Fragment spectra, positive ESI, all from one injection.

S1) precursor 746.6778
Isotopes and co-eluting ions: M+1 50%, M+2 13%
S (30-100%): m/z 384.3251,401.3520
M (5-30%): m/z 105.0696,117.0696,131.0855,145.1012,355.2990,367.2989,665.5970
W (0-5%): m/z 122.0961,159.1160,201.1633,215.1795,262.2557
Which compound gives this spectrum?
Fragments with one fitting formula: 145.1012 C11H13+, 131.0855 C10H11+, 117.0696 C9H9+, 105.0696 C8H9+. Candidate ion formulas, none certain: C44H93NO5P+ (84% of fragment height). Observed at 9.1 min.

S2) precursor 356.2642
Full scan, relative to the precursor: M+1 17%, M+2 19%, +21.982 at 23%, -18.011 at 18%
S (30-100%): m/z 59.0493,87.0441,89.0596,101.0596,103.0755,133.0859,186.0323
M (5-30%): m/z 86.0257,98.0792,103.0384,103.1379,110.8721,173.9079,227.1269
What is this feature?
Ion C16H38NO7+, likely [M+NH4]+ of C16H34O7; structure open. Class: Organooxygen compounds. This scan alone may not settle the call. Observed at 1.8 min.
Fragment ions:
59.0493: C3H7O+
87.0441: C4H7O2+
89.0596: C4H9O2+
101.0596: C5H9O2+
103.0384: C4H7O3+
103.0755: C5H11O2+
133.0859: C6H13O3+

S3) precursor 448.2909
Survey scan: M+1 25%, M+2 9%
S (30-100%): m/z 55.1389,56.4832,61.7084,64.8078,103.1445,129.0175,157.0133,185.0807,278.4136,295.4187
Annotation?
Ion formula probably C22H42NO8+. Much of the strong signal is not assigned to this ion. Observed at 9.7 min.

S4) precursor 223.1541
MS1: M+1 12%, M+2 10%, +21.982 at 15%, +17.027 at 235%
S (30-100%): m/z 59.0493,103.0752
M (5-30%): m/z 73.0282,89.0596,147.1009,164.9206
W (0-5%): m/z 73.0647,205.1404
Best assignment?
[M+H]+ of C10H22O5; probably Tetraglyme, COCCOCCOCCOCCOC or a near isomer. Class: Organooxygen compounds. Observed at 1.8 min.
Ranked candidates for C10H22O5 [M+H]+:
Tetraglyme, COCCOCCOCCOCCOC 38%
CC(O)COC(C)COCCOCCO (in silico) 4%
none of these 58%
Fragment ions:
59.0493: C3H7O+
73.0282: C3H5O2+
73.0647: C4H9O+
89.0596: C4H9O2+
103.0752: C5H11O2+
147.1009: C7H15O3+

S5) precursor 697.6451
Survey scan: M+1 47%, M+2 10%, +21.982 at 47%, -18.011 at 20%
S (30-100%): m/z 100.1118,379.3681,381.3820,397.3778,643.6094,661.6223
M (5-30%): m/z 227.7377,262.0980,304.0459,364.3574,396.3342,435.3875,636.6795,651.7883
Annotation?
Ion C42H85N2O5+, likely [M+H]+ of C42H84N2O5; structure open. Class: Fatty Acyls. Observed at 12.0 min.
Ranked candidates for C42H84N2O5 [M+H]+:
CCCCCCC(O)CCCCCCCCCCC(=O)NCCCCCCNC(=O)CCCCCCCCCCC(O)CCCCCCO (in silico) 16%
none of these 84%
Fragment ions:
100.1118: C6H14N+
364.3574: C24H46NO+
379.3681: C24H47N2O+
381.3820: C24H49N2O+
397.3778: C24H49N2O2+
661.6223: C42H81N2O3+

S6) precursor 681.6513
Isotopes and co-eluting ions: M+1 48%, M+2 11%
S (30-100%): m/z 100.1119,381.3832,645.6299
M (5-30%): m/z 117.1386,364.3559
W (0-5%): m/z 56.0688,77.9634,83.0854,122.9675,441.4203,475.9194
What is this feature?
[M+H]+ of C42H84N2O4; a weak lead is CCCCCCC(O)CCCCCCCCCCC(=O)NCCCCCCNC(=O)CCCCCCCCCCC(O)CCCCCC or something close to it. Class: Fatty Acyls. Observed at 8.6 min.
Ranked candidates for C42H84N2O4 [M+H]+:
CCCCCCC(O)CCCCCCCCCCC(=O)NCCCCCCNC(=O)CCCCCCCCCCC(O)CCCCCC 51%
none of these 49%
Fragment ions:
100.1119: C6H14N+
117.1386: C6H17N2+
364.3559: C24H46NO+
381.3832: C24H49N2O+
645.6299: C42H81N2O2+

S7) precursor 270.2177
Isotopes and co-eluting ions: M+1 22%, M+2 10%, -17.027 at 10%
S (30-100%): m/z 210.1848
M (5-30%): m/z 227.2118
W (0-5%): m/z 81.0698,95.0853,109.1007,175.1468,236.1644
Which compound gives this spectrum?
Ion C14H28N3O2+, likely [M+H]+ of C14H27N3O2; structure open. Observed at 1.8 min.
Fragment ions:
210.1848: C13H24NO+
227.2118: C13H27N2O+

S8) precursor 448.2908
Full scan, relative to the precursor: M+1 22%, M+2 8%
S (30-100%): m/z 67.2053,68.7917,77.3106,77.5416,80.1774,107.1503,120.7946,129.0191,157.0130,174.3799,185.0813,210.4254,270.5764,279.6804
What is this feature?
Ion formula probably C22H42NO8+. Much of the strong signal is not assigned to this ion. Observed at 5.9 min.

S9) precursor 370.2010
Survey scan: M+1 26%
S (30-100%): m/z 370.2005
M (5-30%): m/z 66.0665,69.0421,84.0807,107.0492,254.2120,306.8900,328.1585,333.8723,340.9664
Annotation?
Ion formula probably C22H28NO4+. Another ion of the same compound would help confirm this. Observed at 2.1 min.

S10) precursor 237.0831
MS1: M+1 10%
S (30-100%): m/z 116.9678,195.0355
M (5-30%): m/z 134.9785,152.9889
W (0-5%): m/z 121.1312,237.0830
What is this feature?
Reads as calcium adduct ion (CaC8H21O3S+). Observed at 8.5 min.

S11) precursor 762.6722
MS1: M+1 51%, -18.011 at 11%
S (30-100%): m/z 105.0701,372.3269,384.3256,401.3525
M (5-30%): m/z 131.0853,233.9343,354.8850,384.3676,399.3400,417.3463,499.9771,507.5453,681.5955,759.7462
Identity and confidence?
Fragments with one fitting formula: 131.0853 C10H11+, 105.0701 C8H9+. Observed at 10.0 min.

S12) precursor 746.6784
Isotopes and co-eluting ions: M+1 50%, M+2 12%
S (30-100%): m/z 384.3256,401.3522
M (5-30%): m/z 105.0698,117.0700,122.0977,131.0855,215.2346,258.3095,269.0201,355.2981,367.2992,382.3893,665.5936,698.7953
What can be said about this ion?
Fragments with one fitting formula: 131.0855 C10H11+, 117.0700 C9H9+, 105.0698 C8H9+. Observed at 6.9 min.

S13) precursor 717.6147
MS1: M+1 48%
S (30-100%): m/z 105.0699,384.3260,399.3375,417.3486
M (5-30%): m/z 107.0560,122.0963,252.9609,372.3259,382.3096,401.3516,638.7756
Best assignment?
Fragments with one fitting formula: 122.0963 C8H12N+, 105.0699 C8H9+. Candidate ion formulas, none certain: C44H81N2O5+ (79% of fragment height). Observed at 9.8 min.

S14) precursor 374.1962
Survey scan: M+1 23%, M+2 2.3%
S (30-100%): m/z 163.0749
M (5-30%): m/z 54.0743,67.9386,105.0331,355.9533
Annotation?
Ion formula probably C21H28NO5+. Observed at 2.3 min.
Fragment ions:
105.0331: C7H5O+
163.0749: C10H11O2+

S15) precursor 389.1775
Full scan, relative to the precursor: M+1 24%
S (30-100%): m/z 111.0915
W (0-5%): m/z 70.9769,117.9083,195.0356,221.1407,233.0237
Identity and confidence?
Ion formula probably C22H27O6+. The selected precursor is its M+2 isotope peak. Observed at 1.9 min.

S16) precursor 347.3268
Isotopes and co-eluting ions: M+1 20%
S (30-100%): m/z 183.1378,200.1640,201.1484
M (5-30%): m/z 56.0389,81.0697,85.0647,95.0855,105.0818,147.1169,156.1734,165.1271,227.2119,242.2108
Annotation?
Fragments with one fitting formula: 147.1169 C11H15+, 95.0855 C7H11+, 81.0697 C6H9+. Candidate ion formulas, none certain: C19H43N2O3+ (48% of fragment height). Observed at 2.2 min.

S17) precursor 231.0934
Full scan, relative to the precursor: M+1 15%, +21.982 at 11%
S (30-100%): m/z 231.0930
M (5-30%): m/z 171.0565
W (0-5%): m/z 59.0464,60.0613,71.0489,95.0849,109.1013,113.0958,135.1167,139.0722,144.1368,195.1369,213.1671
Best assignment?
No annotation. Observed at 1.8 min.

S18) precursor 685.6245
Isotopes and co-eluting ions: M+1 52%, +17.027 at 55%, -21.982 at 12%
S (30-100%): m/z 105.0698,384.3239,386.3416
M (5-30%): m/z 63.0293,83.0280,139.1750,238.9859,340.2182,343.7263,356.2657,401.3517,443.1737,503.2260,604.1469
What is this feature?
Ion C44H81N2O3+, likely [M+H]+ of C44H80N2O3; structure open. Class: Fatty Acyls. This scan alone may not settle the call. Observed at 11.7 min.
Ranked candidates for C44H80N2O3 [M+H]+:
CCCCCCCCCCCCCCCCCC(=O)NCc1cccc(CNC(=O)CCCCCCCCCCC(O)CCCCCC)c1 22%
none of these 78%
Fragment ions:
105.0698: C8H9+
384.3239: C26H42NO+
386.3416: C26H44NO+
401.3517: C26H45N2O+

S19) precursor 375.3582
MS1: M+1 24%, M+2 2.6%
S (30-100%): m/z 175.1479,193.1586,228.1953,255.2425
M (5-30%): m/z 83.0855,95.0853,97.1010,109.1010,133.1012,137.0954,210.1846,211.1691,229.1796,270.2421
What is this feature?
Fragments with one fitting formula: 133.1012 C10H13+, 109.1010 C8H13+, 97.1010 C7H13+, 95.0853 C7H11+, 83.0855 C6H11+. Observed at 2.9 min.

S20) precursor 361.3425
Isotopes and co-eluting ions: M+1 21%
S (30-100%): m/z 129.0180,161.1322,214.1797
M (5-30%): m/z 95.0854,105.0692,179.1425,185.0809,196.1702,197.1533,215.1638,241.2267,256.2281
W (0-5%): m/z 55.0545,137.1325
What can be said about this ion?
Fragments with one fitting formula: 161.1322 C12H17+, 105.0692 C8H9+, 95.0854 C7H11+. Observed at 2.5 min.

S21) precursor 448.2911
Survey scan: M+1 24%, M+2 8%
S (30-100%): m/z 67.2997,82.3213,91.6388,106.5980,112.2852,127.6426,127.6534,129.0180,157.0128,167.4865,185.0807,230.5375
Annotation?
Ion formula probably C22H42NO8+. Much of the strong signal is not assigned to this ion. Observed at 8.1 min.

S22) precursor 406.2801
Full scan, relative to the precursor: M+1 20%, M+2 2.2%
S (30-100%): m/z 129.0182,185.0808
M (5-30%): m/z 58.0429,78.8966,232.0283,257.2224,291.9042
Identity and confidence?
Ion C20H40NO7+, likely [M+NH4]+ of C20H36O7; structure open. Class: Carboxylic acids and derivatives. This scan alone may not settle the call. Observed at 2.3 min.
Ranked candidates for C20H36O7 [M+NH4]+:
CCCCCCOC(=O)C(O)(CC(=O)OCCCC)CC(=O)OCCCC 25%
CCCCCCOC(=O)CC(O)(CC(=O)OCCCC)C(=O)OCCCC (in silico) 13%
tributyl 2-ethoxypropane-1,2,3-tricarboxylate, CCCCOC(=O)CC(CC(=O)OCCCC)(OCC)C(=O)OCCCC 3%
none of these 59%
Fragment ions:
129.0182: C5H5O4+
185.0808: C9H13O4+

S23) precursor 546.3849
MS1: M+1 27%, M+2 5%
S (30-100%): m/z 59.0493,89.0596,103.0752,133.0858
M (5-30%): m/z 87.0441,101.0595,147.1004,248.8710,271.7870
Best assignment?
Ion formula probably C25H56NO11+. Class: Organooxygen compounds. Observed at 1.8 min.
Ranked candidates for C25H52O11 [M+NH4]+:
CCCCOCCOCCOCCOCCOCCOCCOCCOCCOCCOCCOC 24%
none of these 76%
Fragment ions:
59.0493: C3H7O+
87.0441: C4H7O2+
89.0596: C4H9O2+
101.0595: C5H9O2+
103.0752: C5H11O2+
133.0858: C6H13O3+
147.1004: C7H15O3+

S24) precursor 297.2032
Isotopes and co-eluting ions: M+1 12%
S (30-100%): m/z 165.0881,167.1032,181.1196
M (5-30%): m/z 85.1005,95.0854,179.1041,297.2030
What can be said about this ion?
Fragments with one fitting formula: 95.0854 C7H11+, 85.1005 C6H13+. Candidate ion formulas, none certain: C15H30NaO4+ (100% of fragment height). Observed at 2.2 min.

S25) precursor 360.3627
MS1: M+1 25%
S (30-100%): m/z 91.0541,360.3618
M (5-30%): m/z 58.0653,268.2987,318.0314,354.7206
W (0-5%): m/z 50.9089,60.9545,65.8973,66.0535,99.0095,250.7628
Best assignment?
Candidate ion formulas, none certain: C25H46N+ (46% of fragment height). Under C25H46N+: fragments: 268.2987 C18H38N+, 91.0541 C7H7+, 58.0653 C3H8N+. Observed at 4.7 min.

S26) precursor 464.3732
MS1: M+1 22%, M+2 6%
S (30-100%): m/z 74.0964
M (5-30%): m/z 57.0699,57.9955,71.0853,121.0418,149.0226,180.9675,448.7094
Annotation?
Ion formula probably C28H50NO4+. Observed at 12.0 min.
Fragment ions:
57.0699: C4H9+
71.0853: C5H11+
74.0964: C4H12N+
149.0226: C8H5O3+

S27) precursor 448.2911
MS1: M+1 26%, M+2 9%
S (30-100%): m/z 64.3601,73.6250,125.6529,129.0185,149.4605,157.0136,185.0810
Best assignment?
Ion formula probably C22H42NO8+. Observed at 7.5 min.
Ranked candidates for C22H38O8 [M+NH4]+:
2-(2-acetyloxy-2-oxoethyl)-2-tetradecoxybutanedioic acid, CCCCCCCCCCCCCCOC(CC(=O)O)(CC(=O)OC(C)=O)C(=O)O 12%
2-(2-hexadecanoyloxy-2-oxoethyl)-2-hydroxybutanedioic acid, CCCCCCCCCCCCCCCC(=O)OC(=O)CC(O)(CC(=O)O)C(=O)O 4%
none of these 84%
Fragment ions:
129.0185: C5H5O4+
157.0136: C6H5O5+
185.0810: C9H13O4+

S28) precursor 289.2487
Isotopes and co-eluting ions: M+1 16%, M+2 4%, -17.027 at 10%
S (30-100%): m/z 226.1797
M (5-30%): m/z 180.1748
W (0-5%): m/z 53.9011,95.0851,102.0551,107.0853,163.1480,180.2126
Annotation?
Ion formula probably C15H33N2O3+. Observed at 1.8 min.
Fragment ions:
95.0851: C7H11+
180.1748: C12H22N+
226.1797: C13H24NO2+

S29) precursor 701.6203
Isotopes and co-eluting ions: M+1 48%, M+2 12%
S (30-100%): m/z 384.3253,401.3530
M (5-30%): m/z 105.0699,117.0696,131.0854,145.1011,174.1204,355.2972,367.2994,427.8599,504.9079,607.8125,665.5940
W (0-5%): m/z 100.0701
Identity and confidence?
[M+H]+ of C44H80N2O4; a weak lead is CCCCCCC(O)CCCCCCCCCCC(=O)NCc1cccc(CNC(=O)CCCCCCCCCCC(O)CCCCCC)c1 or something close to it. Class: Fatty Acyls. Observed at 6.8 min.
Ranked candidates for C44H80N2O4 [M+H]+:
CCCCCCC(O)CCCCCCCCCCC(=O)NCc1cccc(CNC(=O)CCCCCCCCCCC(O)CCCCCC)c1 53%
none of these 47%
Fragment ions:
105.0699: C8H9+
117.0696: C9H9+
131.0854: C10H11+
145.1011: C11H13+
367.2994: C26H39O+
384.3253: C26H42NO+
401.3530: C26H45N2O+
665.5940: C44H77N2O2+

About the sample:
Sample origin: Homo sapiens
Instrument: Thermo Q Exactive Orbitrap
Genotype: wild type
Time: 24 hours
Treatment: 13C3 serine tracer
Material: lung cancer cells
Method: reversed phase C30, positive mode
Strain: A549
Study: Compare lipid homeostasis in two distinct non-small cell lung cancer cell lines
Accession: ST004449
